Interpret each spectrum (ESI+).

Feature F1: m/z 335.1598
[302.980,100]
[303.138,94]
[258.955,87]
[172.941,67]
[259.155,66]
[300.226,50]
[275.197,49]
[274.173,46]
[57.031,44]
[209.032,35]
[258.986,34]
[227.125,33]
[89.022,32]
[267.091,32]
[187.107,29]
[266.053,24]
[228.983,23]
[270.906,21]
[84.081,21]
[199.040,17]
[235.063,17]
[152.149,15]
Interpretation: Unknown. It comes off at 15.3 min.

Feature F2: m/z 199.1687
[69.071,100] C5H9+
[57.069,85] C4H9+
[97.063,69] C6H9O+
[81.069,42] C6H9+
[83.084,37] C6H11+
[163.145,35]
[124.938,32]
[84.961,29]
[136.987,28]
[147.038,27]
[152.951,26]
[121.099,25]
[183.009,25]
[71.049,24] C4H7O+
[97.103,23] C7H13+
[140.972,17]
[166.954,17]
[138.989,17]
[125.908,16]
[181.066,15]
[111.082,15] C7H11O+ (loss of C5H12O)
[105.008,11]
Interpretation: Ion C12H23O2+, likely [M+H]+ of C12H22O2; structure open. It comes off at 15.5 min.
Candidates for C12H22O2 [M+H]+, with the chance of each: 0.06 5-Dodecanolide, CCCCCCCC1CCCC(=O)O1 | 0.04 5,5-dibutyloxolan-2-one, CCCCC1(CCCC)CCC(=O)O1 | 0.03 Citronellyl acetate, CC(=O)OCCC(C)CCC=C(C)C | 0.87 none of these

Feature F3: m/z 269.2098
[93.069,100] C7H9+
[69.069,94] C5H9+
[215.177,94] C16H23+ (loss of 3 H2O)
[99.080,87] C6H11O+
[95.084,83] C7H11+
[251.197,66]
[96.087,60]
[135.114,54]
[71.046,52]
[133.101,49] C10H13+
[97.101,42] C7H13+
[85.065,40] C5H9O+
[125.095,39] C8H13O+
[57.069,39] C4H9+
[67.051,39]
[71.084,39]
[121.101,37] C9H13+
[204.884,33]
[124.119,32]
[113.093,30]
[135.079,28] C9H11O+
[123.076,23]
Interpretation: The ion is C16H29O3+. This scan alone may not settle the call. It comes off at 15.2 min.

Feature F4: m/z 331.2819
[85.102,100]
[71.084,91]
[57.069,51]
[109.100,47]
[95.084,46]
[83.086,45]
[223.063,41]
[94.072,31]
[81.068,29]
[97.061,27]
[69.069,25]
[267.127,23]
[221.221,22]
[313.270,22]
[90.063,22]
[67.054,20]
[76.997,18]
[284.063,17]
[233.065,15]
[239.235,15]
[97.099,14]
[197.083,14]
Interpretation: Mass differences fit H2O to 313.270. It comes off at 15.2 min.

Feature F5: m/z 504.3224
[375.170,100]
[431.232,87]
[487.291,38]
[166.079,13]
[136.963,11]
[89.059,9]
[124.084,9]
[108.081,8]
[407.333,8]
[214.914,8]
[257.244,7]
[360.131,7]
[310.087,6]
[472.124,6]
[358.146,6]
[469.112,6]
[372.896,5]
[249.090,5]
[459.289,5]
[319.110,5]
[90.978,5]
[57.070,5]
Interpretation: Mass differences fit NH3 to 487.291. It comes off at 15.3 min.

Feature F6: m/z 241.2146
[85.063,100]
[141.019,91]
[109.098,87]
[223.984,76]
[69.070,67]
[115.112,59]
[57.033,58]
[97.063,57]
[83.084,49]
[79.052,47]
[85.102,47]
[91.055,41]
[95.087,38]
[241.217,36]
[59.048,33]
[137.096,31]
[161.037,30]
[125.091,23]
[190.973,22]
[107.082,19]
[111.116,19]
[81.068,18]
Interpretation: Best ion formula, uncertain: C15H29O2+. This scan alone may not settle the call. Some main peaks are unassigned, so the spectrum may be mixed. It comes off at 15.4 min.

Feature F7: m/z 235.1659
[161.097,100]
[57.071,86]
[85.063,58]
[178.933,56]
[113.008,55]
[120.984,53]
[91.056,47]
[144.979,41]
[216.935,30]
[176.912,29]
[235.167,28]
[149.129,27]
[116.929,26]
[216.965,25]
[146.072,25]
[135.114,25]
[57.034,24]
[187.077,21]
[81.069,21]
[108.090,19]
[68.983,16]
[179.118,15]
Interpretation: Not annotated. It comes off at 15.2 min.

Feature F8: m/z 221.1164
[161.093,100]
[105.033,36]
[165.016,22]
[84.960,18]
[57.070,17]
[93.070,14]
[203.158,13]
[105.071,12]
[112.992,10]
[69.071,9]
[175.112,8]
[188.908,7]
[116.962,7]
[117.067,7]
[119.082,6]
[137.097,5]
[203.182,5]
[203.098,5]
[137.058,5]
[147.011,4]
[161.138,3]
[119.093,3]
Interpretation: Best ion formula, uncertain: C13H17O3+. Another ion of the same compound would help confirm this. Some main peaks are unassigned, so the spectrum may be mixed. It comes off at 15.2 min.

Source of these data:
MS platform: 6545 Q-TOF LC/MS
Study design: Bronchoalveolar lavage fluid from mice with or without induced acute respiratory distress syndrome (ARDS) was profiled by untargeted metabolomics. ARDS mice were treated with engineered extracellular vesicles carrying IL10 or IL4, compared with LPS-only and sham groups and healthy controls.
Run type: blank
Dataset: Metadata upload MSV000089900 -GNPS - Untargeted metabolomics of mice BALF (treatment of ARDS with engineered EVs) (POSITIVE mode)
Repository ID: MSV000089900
